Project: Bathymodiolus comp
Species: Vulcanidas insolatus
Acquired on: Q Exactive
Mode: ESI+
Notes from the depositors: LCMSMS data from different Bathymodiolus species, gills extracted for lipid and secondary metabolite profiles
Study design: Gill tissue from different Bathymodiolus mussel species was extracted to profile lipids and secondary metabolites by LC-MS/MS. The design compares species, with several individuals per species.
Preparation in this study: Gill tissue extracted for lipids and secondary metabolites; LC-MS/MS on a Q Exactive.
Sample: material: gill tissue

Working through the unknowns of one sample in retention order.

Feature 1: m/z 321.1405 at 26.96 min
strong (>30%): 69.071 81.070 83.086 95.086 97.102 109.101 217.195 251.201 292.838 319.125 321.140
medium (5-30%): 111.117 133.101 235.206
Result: By mass alone: 133.101 C10H13+, 111.117 C8H15+, 109.101 C8H13+, 97.102 C7H13+, 95.086 C7H11+, 83.086 C6H11+, 81.070 C6H9+, 69.071 C5H9+. Formula: undetermined. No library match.

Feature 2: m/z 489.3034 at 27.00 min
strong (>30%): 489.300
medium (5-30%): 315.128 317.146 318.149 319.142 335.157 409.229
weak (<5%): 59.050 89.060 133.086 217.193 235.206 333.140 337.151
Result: By mass alone: 133.086 C6H13O3+, 89.060 C4H9O2+, 59.050 C3H7O+. Formula: undetermined. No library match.

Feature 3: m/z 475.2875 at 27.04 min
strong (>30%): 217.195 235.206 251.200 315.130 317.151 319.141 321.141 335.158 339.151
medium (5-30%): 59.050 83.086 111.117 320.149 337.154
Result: By mass alone: 111.117 C8H15+, 83.086 C6H11+, 59.050 C3H7O+. Formula: undetermined. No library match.

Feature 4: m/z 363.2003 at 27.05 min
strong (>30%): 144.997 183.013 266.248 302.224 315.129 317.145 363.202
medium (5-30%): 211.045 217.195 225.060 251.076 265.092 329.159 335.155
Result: Formula: undetermined. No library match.

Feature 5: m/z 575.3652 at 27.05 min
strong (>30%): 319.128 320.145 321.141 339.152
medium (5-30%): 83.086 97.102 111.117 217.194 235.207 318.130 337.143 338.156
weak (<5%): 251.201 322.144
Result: By mass alone: 111.117 C8H15+, 97.102 C7H13+, 83.086 C6H11+. Formula: undetermined. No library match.

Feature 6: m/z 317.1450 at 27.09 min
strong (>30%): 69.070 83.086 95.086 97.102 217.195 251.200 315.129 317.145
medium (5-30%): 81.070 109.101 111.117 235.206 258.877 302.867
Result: By mass alone: 111.117 C8H15+, 109.101 C8H13+, 97.102 C7H13+, 95.086 C7H11+, 83.086 C6H11+, 81.070 C6H9+, 69.070 C5H9+. Formula: undetermined. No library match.

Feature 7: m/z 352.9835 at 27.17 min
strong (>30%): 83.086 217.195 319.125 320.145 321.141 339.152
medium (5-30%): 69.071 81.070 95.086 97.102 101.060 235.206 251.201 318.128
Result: By mass alone: 101.060 C5H9O2+, 97.102 C7H13+, 95.086 C7H11+, 83.086 C6H11+, 81.070 C6H9+, 69.071 C5H9+. Formula: undetermined. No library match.

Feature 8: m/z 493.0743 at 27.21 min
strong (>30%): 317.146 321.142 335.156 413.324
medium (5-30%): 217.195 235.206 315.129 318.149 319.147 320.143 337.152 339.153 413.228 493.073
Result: Formula: undetermined. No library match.

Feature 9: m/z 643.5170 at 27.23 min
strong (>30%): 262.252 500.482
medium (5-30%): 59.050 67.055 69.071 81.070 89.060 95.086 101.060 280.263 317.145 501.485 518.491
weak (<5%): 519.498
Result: Ion formula C36H72N2O5P+; adduct and structure open.

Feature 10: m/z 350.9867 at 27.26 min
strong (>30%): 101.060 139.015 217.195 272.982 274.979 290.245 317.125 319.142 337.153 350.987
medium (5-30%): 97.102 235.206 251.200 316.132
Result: Ion formula probably C9H18Cl3NaO4P+. The selected precursor is its M+2 isotope peak.

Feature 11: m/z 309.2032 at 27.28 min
strong (>30%): 59.050 [C3H7O+] 309.203 [precursor]
medium (5-30%): 57.034 [C3H5O+] 111.042 [C4H8NaO2+] 117.091 [C6H13O2+] 181.086 221.151 [C12H22NaO2+ (C4H8O2 lost)] 294.836 295.211 307.135
weak (<5%): 66.979 [CNaO2+] 107.049 [C7H7O+] 296.214 305.119
Result: Ion formula probably C16H30NaO4+. This spectrum alone may not be enough to confirm it. (p = 0.64)

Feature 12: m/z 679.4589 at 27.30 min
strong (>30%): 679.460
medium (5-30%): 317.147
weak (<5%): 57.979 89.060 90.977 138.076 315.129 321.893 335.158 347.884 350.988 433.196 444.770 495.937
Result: Ion formula probably C33H68NaO12+. Another ion of the same compound would help confirm this.

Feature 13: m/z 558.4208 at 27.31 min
strong (>30%): 59.050 [C3H7O+] 117.091 [C6H13O2+]
medium (5-30%): 89.061 [C4H9O2+] 115.076 [C6H11O2+]
weak (<5%): 52.900 57.034 57.071 118.082 168.996 175.134 222.055 236.732 362.780 465.082
Result: Tentatively PPG (9), CC(O)COC(C)COC(C)COC(C)COC(C)COC(C)COC(C)COC(C)COC(C)CO (C27H56O10, [M+NH4]+). (p = 0.58).
Ranked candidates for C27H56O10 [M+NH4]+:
  PPG (9), CC(O)COC(C)COC(C)COC(C)COC(C)COC(C)COC(C)COC(C)COC(C)CO 0.58
  other 0.42

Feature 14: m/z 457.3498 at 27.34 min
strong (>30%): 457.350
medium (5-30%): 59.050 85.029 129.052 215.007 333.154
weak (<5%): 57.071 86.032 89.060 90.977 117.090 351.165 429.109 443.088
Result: By mass alone: 89.060 C4H9O2+, 85.029 C4H5O2+. Formula: undetermined. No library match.

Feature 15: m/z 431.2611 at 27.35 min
strong (>30%): 431.262 [precursor]
medium (5-30%): 98.985
weak (<5%): 59.050 [C3H7O+] 75.000 89.060 [C4H9O2+] 90.977 91.058 208.954 210.949 257.054 311.191 311.294 312.297
Result: Ion C20H40NaO8+, likely [M+Na]+ of C20H40O8; structure open. Another ion of the same compound would help confirm this. (p = 0.89)
